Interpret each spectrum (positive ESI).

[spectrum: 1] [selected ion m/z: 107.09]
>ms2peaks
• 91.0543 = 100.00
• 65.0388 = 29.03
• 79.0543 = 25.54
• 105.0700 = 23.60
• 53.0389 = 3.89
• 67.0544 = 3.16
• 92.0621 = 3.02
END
No confident formula. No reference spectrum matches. RT = 17.9 min

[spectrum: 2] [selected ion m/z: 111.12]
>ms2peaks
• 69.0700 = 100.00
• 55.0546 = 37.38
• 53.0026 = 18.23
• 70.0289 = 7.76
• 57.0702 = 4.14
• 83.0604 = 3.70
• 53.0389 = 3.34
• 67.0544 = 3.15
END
No confident formula. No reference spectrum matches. RT = 17.9 min

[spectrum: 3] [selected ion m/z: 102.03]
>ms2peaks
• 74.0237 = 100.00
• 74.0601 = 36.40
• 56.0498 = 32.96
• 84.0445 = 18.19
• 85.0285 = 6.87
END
Small ions: 85.0285 C4H5O2+, 74.0237 C2H4NO2+. No confident formula. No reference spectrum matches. RT = 17.9 min

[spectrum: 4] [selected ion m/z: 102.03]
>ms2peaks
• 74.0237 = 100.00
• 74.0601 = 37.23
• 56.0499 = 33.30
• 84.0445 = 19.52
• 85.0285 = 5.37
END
Small ions: 85.0285 C4H5O2+, 74.0237 C2H4NO2+. No confident formula. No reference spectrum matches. RT = 17.9 min

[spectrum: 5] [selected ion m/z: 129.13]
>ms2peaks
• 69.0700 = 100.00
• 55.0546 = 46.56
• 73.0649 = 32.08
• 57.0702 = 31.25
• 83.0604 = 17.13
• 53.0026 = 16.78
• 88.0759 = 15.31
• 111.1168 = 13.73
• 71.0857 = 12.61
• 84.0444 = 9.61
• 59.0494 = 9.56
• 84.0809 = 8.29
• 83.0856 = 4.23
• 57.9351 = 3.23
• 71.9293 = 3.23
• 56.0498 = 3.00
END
No confident formula. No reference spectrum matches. RT = 18.0 min

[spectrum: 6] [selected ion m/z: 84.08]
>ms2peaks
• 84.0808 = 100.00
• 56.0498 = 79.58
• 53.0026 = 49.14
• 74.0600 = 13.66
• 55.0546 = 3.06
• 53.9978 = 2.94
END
Small ions: 56.0498 C3H6N+. No confident formula. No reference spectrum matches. RT = 18.0 min

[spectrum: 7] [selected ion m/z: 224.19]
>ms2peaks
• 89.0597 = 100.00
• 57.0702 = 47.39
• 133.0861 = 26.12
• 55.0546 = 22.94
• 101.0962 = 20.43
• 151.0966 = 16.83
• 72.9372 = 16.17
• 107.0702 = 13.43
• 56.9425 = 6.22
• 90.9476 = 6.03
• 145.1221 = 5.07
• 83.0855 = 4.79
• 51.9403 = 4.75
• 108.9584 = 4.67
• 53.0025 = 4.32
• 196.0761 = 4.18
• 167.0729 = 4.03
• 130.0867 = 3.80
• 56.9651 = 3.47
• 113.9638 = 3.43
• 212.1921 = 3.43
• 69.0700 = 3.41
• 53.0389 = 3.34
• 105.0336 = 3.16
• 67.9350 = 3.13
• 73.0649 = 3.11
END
No confident formula. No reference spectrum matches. RT = 18.0 min

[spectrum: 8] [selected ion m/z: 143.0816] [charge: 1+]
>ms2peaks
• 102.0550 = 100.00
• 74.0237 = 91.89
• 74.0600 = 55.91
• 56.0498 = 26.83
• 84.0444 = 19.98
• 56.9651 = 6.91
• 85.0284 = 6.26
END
Small ions: 102.0550 C4H8NO2+, 85.0284 C4H5O2+, 84.0444 C4H6NO+, 74.0600 C3H8NO+, 74.0237 C2H4NO2+, 56.0498 C3H6N+. No confident formula. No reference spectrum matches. RT = 18.1 min

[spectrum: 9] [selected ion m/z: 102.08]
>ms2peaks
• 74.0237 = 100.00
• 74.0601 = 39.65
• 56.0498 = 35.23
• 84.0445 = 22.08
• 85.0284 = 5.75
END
Small ions: 74.0601 C3H8NO+, 56.0498 C3H6N+. No confident formula. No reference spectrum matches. RT = 18.1 min

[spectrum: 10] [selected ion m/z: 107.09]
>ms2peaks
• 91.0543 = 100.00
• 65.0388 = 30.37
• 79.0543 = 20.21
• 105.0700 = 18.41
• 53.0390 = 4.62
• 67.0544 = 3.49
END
No confident formula. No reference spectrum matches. RT = 18.1 min

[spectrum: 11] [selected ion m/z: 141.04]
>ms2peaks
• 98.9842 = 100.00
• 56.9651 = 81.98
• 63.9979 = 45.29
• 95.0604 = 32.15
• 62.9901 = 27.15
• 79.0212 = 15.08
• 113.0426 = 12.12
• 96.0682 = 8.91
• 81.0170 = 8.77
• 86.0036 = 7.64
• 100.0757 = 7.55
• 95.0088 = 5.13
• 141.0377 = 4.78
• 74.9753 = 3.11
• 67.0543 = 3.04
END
No confident formula. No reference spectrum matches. RT = 18.1 min

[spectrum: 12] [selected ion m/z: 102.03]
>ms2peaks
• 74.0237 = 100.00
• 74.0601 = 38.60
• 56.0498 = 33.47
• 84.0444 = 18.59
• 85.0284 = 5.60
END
Small ions: 85.0284 C4H5O2+, 74.0237 C2H4NO2+. No confident formula. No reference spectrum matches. RT = 18.1 min

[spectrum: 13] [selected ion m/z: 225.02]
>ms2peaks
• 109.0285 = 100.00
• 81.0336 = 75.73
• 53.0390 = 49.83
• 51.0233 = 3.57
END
Small ions: 109.0285 C6H5O2+, 81.0336 C5H5O+. No confident formula. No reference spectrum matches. RT = 18.1 min

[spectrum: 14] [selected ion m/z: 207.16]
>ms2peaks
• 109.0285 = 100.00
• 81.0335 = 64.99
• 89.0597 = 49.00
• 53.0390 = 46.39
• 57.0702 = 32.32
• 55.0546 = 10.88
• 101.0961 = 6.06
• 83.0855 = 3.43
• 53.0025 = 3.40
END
Small ions: 101.0961 C6H13O+, 89.0597 C4H9O2+, 57.0702 C4H9+. No confident formula. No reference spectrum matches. RT = 18.2 min

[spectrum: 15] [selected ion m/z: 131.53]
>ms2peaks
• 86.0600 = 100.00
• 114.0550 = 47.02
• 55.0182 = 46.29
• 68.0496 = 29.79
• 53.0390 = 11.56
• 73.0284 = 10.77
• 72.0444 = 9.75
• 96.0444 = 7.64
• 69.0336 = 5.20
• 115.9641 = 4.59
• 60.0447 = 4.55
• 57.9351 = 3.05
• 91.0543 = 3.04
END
No confident formula. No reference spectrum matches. RT = 18.2 min

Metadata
Instrument: Q Exactive
Material: metabolite standard mixture 3 (sugars, organic acids, phosphates, nucleotides)
Run type: standard
Method: MS/MS fragmentation, positive mode
Data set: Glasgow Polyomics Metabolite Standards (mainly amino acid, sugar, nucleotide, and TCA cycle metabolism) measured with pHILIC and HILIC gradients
Tags: Metabolite Standards, Reference Compounds, Amino acids, Sugars, TCA cycle intermediates, pHILIC
Repository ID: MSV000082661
